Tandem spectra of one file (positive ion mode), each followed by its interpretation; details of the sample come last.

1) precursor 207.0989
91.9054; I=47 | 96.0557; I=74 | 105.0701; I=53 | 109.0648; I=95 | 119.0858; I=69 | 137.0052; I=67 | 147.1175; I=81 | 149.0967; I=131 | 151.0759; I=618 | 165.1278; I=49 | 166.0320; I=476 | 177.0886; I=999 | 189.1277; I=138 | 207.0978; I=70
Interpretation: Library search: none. No formula scored well. Mass differences fit CH2O to 177.0886. Low-mass fragments fit 151.0759 C9H11O2+, 109.0648 C7H9O+, 96.0557 C4H6N3+. RT 2.8 min.

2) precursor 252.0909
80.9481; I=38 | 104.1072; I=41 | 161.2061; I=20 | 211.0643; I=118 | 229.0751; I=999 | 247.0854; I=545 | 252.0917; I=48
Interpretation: Likely metal adduct ion. Confidence 0.65. RT 3.0 min.

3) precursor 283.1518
96.0559; I=19 | 163.1115; I=18 | 177.0885; I=772 "C7H9N6+" | 207.0988; I=87 "C8H11N6O+ (C3H8O2 lost)" | 251.1263; I=26 | 253.1435; I=24 | 283.1519; I=999 "precursor"
Interpretation: Tentative composition C11H19N6O3+. This ion alone may not settle the call. Confidence 0.57. RT 2.8 min.

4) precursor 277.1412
124.0346; I=14 | 166.8521; I=14 | 168.1120; I=14 | 230.9560; I=28 | 238.9860; I=17 | 245.1153; I=101 "C13H18NaO3+ (CH4O lost)" | 277.1410; I=999 "precursor"
Interpretation: Tentative composition C14H22NaO4+. Confidence 0.68. RT 3.1 min.

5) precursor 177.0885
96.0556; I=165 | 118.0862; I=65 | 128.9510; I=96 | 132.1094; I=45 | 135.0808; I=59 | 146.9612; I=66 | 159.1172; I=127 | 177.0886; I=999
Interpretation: Ion formula C7H9N6+; adduct and structure open. This scan alone may not settle the call. RT 3.2 min.

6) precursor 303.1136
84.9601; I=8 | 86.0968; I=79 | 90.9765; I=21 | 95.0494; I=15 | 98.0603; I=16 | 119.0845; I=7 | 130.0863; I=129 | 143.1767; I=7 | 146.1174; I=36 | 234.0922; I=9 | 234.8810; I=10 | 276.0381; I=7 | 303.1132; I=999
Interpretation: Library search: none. Formula candidates: C19H15N2O2+ 0.34. Low-mass fragments fit 146.1174 C7H16NO2+, 130.0863 C6H12NO2+, 98.0603 C5H8NO+, 95.0494 C6H7O+, 86.0968 C5H12N+. Often a marker: 86.0968 (leucine or isoleucine immonium); isomers are possible. RT 3.5 min.

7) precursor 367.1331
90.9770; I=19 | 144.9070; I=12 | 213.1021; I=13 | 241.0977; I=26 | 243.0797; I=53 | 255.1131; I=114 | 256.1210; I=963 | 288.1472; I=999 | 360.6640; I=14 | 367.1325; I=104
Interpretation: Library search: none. Formula candidates: C17H23N2O5S+ 0.67. If right, neutral C17H22N2O5S, [M+H]+. Assuming C17H23N2O5S+: fragment formulas: 255.1131 C15H15N2O2+, 243.0797 C10H15N2O3S+. RT 2.6 min.

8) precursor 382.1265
137.0598; I=410 "C8H9O2+" | 151.0756; I=86 "C9H11O2+" | 159.0419; I=999 "C8H8NaO2+" | 172.0369; I=145 "C8H7NNaO2+" | 211.0966; I=86 "C11H15O4+" | 214.0475; I=235 "C10H9NNaO3+" | 215.1278; I=328 | 230.0430; I=228 "C10H9NNaO4+" | 233.0792; I=88 "C11H14NaO4+" | 245.0658; I=82 | 246.0746; I=242 "C11H13NNaO4+" | 347.2073; I=60 | 350.0976; I=59 | 382.1260; I=365 "precursor"
Interpretation: Tentative composition C19H21NNaO6+. Confidence 0.79. RT 3.2 min.

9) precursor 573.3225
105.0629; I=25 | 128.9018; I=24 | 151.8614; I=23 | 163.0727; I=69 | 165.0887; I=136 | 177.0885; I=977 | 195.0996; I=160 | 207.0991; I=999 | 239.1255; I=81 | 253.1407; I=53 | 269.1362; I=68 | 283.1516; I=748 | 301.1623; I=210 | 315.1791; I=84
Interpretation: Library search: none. Formula candidates: C31H50NaO6S+ 0.18. RT 3.3 min.

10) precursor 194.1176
107.0491; I=33 "C7H7O+ (C4H9NO lost)" | 111.9683; I=13 | 129.9792; I=6 | 130.0169; I=8 | 135.0441; I=488 "C8H7O2+ (C3H9N lost)" | 152.9473; I=7 | 170.9579; I=11 | 176.0530; I=115 | 194.1177; I=999 "precursor"
Interpretation: [M]+ of C11H16NO2; best candidate, uncertain: (4-carboxyphenyl)methyl-trimethylazanium, C[N+](C)(C)Cc1ccc(C(=O)O)cc1. Confidence 0.54. RT 3.3 min.
Ranked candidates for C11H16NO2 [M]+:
  0.54 (4-carboxyphenyl)methyl-trimethylazanium, C[N+](C)(C)Cc1ccc(C(=O)O)cc1
  0.06 (3-carboxyphenyl)methyl-trimethylazanium, C[N+](C)(C)Cc1cccc(C(=O)O)c1
  0.40 something else

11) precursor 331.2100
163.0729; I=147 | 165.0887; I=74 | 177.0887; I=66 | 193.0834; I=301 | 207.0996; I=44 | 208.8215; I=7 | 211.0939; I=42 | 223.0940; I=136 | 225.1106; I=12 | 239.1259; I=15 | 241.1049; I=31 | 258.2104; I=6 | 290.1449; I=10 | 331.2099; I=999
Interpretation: Ion formula C15H32NaO6+; adduct and structure open. This ion alone may not settle the call. RT 3.0 min.

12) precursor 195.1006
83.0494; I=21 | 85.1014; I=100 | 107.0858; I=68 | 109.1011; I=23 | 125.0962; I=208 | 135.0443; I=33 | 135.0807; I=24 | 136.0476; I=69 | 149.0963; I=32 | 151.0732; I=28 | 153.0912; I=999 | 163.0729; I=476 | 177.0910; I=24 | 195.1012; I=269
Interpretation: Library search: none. No formula scored well. Mass differences fit C2H2O to 153.0912. Low-mass fragments fit 125.0962 C8H13O+, 107.0858 C8H11+, 85.1014 C6H13+. RT 2.7 min.

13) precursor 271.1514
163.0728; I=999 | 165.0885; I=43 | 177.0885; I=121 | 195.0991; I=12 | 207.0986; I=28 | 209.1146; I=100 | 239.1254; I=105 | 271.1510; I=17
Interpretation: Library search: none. No formula scored well. Mass differences fit CH4O to 239.1254. RT 2.7 min.

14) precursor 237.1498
93.0700; I=34 "C7H9+" | 99.0442; I=30 "C5H7O2+" | 109.0649; I=40 "C7H9O+" | 121.0650; I=57 "C8H9O+" | 131.0856; I=32 "C10H11+" | 135.0805; I=53 "C9H11O+" | 137.0597; I=51 "C8H9O2+" | 139.0756; I=32 "C8H11O2+ (C6H10O lost)" | 159.1170; I=288 "C12H15+ (C2H6O3 lost)" | 163.0755; I=74 "C10H11O2+ (C4H10O lost)" | 177.1276; I=75 "C12H17O+ (C2H4O2 lost)" | 181.0860; I=158 "C10H13O3+ (C4H8 lost)" | 219.1387; I=72 "C14H19O2+ (H2O lost)" | 237.1499; I=999 "precursor"
Interpretation: Ion C14H21O3+, likely [M+H]+ of C14H20O3; structure open. Confidence 0.90. RT 3.2 min.

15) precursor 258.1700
146.1507; I=51 | 153.0912; I=264 "C9H13O2+" | 164.0770; I=94 | 195.1020; I=999 "C11H15O3+ (C2H9NO lost)" | 198.1207; I=132 | 223.7475; I=55
Interpretation: Tentative composition C13H24NO4+. Confidence 0.87. RT 2.7 min.
Ranked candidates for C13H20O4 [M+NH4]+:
  0.13 ethyl 2-oxo-1-(3-oxobutyl)cyclohexane-1-carboxylate, CCOC(=O)C1(CCC(C)=O)CCCCC1=O
  0.87 something else

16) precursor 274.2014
84.9600; I=19 | 119.0857; I=107 "C9H11+" | 137.0960; I=30 | 146.0722; I=47 | 147.0805; I=49 "C10H11O+" | 179.1068; I=999 "C11H15O2+ (C3H13NO2 lost)" | 197.1173; I=977 "C11H17O3+ (C3H11NO lost)" | 204.9332; I=22 | 210.1490; I=217 "C12H20NO2+ (C2H8O2 lost)" | 232.9285; I=126 | 239.1274; I=30 | 250.9391; I=45
Interpretation: Tentative composition C14H28NO4+. Confidence 0.71. RT 2.9 min.

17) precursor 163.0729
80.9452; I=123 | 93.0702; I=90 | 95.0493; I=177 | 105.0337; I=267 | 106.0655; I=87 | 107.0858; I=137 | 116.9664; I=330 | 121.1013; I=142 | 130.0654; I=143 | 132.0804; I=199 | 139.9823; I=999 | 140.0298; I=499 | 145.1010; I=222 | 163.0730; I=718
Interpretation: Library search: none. No formula scored well. Low-mass fragments fit 107.0858 C8H11+, 106.0655 C7H8N+, 95.0493 C6H7O+, 93.0702 C7H9+. RT 2.5 min.

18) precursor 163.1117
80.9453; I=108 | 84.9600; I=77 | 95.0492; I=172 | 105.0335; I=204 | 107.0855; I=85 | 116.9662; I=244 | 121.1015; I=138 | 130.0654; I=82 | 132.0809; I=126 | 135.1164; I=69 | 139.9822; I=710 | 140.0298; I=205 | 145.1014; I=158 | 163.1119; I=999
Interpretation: Ion formula C11H15O+; adduct and structure open. RT 2.5 min.

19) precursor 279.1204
80.9481; I=165 | 89.8729; I=53 | 109.0261; I=173 "C4H6NaO2+" | 123.0415; I=71 "C5H8NaO2+" | 136.0496; I=772 | 149.0233; I=158 "C8H5O3+" | 193.0836; I=193 "C9H14NaO3+ (C4H6O2 lost)" | 207.0996; I=141 "C10H16NaO3+ (C3H4O2 lost)" | 219.0996; I=60 "C11H16NaO3+ (C2H4O2 lost)" | 221.0787; I=192 "C10H14NaO4+ (C3H6O lost)" | 279.1208; I=999 "precursor"
Interpretation: Tentative composition C13H20NaO5+. This ion alone may not settle the call. Confidence 0.60. RT 2.6 min.

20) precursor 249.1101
95.0492; I=33 "C6H7O+" | 105.0700; I=27 "C8H9+" | 119.0856; I=39 "C9H11+" | 133.0647; I=33 "C9H9O+" | 144.0445; I=41 | 147.0803; I=40 "C10H11O+" | 149.0962; I=39 "C10H13O+" | 151.0755; I=31 "C9H11O2+ (C3H7NaO2 lost)" | 175.0753; I=57 "C11H11O2+ (CH7NaO2 lost)" | 193.0862; I=149 "C11H13O3+ (CH5NaO lost)" | 195.1170; I=33 | 213.1273; I=106 | 231.1379; I=73 | 249.1101; I=999 "precursor"
Interpretation: Ion C12H18NaO4+, likely [M+Na]+ of C12H18O4; structure open. Confidence 0.86. RT 3.3 min.

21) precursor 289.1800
90.9768; I=806 | 109.0652; I=124 "C7H9O+" | 131.0857; I=72 "C10H11+" | 147.0805; I=82 "C10H11O+" | 173.0961; I=69 "C12H13O+" | 191.1066; I=69 "C12H15O2+ (C6H10O lost)" | 203.1069; I=76 "C13H15O2+ (C5H10O lost)" | 211.1482; I=103 "C16H19+ (C2H6O3 lost)" | 215.1068; I=94 "C14H15O2+ (C4H10O lost)" | 220.9347; I=282 | 229.1592; I=336 "C16H21O+ (C2H4O2 lost)" | 233.1175; I=662 "C14H17O3+ (C4H8 lost)" | 271.1693; I=175 "C18H23O2+ (H2O lost)" | 289.1800; I=999 "precursor"
Interpretation: Ion formula C18H25O3+; adduct and structure open. Confidence 0.99. RT 3.2 min.

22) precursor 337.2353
91.9053; I=11 | 99.0436; I=10 "C5H7O2+" | 107.1446; I=9 | 181.0838; I=10 "C8H14NaO3+" | 193.9177; I=10 | 203.1044; I=11 | 221.1151; I=19 "C11H18NaO3+" | 235.1324; I=17 | 261.1458; I=13 | 273.0960; I=10 | 279.1571; I=36 "C14H24NaO4+ (C4H10 lost)" | 319.1892; I=20 | 319.2242; I=93 "C18H32NaO3+ (H2O lost)" | 337.2349; I=999 "precursor"
Interpretation: Ion C18H34NaO4+, likely [M+Na]+ of C18H34O4; structure open. This scan alone may not settle the call. Confidence 0.90. RT 3.5 min.

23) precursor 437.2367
93.8635; I=36 | 160.1107; I=34 | 163.0728; I=443 | 177.0884; I=999 | 207.0989; I=910 | 209.1136; I=55 | 239.1254; I=218 | 253.1414; I=207 | 269.1356; I=257 | 283.1521; I=361 | 301.1616; I=82 "C13H26NaO6+" | 315.1807; I=49 "C16H27O6+" | 345.1906; I=61 "C17H29O7+ (CH9NaO3 lost)" | 363.1967; I=44
Interpretation: [M+Na]+ of C18H38O10; best candidate, uncertain: Nonaethylene glycol, OCCOCCOCCOCCOCCOCCOCCOCCOCCO. This ion alone may not settle the call. Confidence 0.55. RT 3.4 min.

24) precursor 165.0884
82.0401; I=20 "C3H4N3+ (C3H5N3 lost)" | 84.0560; I=17 "C3H6N3+ (C3H3N3 lost)" | 94.0399; I=20 "C4H4N3+ (C2H5N3 lost)" | 98.0713; I=95 "C4H8N3+ (C2HN3 lost)" | 109.0508; I=16 "C4H5N4+ (C2H4N2 lost)" | 111.0666; I=28 "C4H7N4+ (C2H2N2 lost)" | 122.0488; I=143 | 123.0666; I=31 "C5H7N4+ (CH2N2 lost)" | 124.0618; I=18 | 131.0543; I=119 | 136.0620; I=55 "C5H6N5+ (CH3N lost)" | 138.0775; I=61 "C5H8N5+ (HCN lost)" | 159.0338; I=25 | 165.0886; I=999 "precursor"
Interpretation: Ion formula C6H9N6+; adduct and structure open. Confidence 0.92. RT 2.6 min.
Ranked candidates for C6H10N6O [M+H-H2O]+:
  0.29 dacarbazine, CN(C)N=Nc1[nH]cnc1C(N)=O
  0.71 something else

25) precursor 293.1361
86.9936; I=24 | 96.9434; I=23 | 101.0598; I=360 "C5H9O2+" | 123.0809; I=29 "C8H11O+" | 233.1147; I=27 "C12H18NaO3+ (C2H4O2 lost)" | 247.0852; I=33 | 262.0014; I=24 | 287.8693; I=25 | 293.1358; I=999 "precursor"
Interpretation: Tentative composition C14H22NaO5+. Confidence 0.51. RT 3.2 min.

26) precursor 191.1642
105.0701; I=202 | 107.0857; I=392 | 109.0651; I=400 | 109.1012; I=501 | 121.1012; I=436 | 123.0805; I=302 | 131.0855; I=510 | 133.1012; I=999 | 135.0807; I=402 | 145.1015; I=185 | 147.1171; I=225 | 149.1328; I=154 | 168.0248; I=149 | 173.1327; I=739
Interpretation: Tentative composition C10H23O3+. Some main peaks are unassigned, so the spectrum may be mixed. RT 3.4 min.

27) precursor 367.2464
77.0195; I=12 | 89.9017; I=11 | 90.9767; I=26 | 258.0114; I=14 | 287.0820; I=32 | 335.9493; I=14 | 349.2354; I=122 "C19H34NaO4+ (H2O lost)" | 367.2460; I=999 "precursor"
Interpretation: Tentatively bempedoic acid, CC(C)(CCCCCC(O)CCCCCC(C)(C)C(=O)O)C(=O)O or a related isomer (C19H36O5, [M+Na]+). Class: Fatty Acyls. Confidence 0.66. RT 3.3 min.
Ranked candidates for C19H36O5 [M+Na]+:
  0.66 bempedoic acid, CC(C)(CCCCCC(O)CCCCCC(C)(C)C(=O)O)C(=O)O
  0.34 something else

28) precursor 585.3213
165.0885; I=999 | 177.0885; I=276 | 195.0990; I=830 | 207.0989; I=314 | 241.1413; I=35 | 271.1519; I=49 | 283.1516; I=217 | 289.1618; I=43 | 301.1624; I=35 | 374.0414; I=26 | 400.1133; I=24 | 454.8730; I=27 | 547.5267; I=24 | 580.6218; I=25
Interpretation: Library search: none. No formula scored well. RT 3.1 min.

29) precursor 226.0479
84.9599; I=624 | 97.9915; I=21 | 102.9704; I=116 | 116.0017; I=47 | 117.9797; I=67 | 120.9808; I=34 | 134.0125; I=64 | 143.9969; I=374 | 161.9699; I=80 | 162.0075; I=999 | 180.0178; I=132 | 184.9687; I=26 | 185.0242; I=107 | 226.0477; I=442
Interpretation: Likely calcium adduct ion: CaC4H14N2O6+. Confidence 0.59. RT 3.3 min.

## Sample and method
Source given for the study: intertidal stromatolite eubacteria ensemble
Mass spectrometer: Q Exactive
Study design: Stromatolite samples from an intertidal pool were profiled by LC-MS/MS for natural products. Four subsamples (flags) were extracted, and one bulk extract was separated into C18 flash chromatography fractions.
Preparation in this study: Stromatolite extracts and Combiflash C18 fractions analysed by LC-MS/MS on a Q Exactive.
Sample: setting: intertidal pool
Study: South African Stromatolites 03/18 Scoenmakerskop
